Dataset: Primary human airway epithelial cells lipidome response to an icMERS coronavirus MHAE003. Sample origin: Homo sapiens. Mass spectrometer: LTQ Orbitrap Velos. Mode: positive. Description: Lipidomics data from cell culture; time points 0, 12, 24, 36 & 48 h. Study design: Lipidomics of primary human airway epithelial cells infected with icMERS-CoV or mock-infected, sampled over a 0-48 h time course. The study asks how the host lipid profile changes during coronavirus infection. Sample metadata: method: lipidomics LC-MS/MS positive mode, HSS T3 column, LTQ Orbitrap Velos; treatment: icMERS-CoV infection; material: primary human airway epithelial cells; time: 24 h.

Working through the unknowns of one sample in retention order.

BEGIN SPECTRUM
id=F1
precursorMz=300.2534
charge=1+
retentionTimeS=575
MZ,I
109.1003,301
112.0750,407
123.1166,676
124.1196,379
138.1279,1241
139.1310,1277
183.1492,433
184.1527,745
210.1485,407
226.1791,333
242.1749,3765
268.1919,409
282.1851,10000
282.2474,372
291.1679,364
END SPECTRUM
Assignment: Small ions: 138.1279 C9H16N+, 123.1166 C9H15+. Formula: undetermined. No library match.

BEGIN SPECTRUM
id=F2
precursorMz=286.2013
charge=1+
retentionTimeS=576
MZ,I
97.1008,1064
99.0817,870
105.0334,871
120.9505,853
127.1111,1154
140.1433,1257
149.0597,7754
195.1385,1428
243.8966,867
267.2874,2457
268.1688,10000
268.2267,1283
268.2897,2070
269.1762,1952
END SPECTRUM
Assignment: Ion formula probably C15H28NO4+. The call may need more than this one scan.

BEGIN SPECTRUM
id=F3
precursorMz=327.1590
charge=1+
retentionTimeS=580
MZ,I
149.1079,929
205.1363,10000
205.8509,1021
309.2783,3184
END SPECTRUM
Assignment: Composition C20H23O4+; not identified further. A better scan would help confirm this. Some main peaks are unassigned, so the spectrum may be mixed.
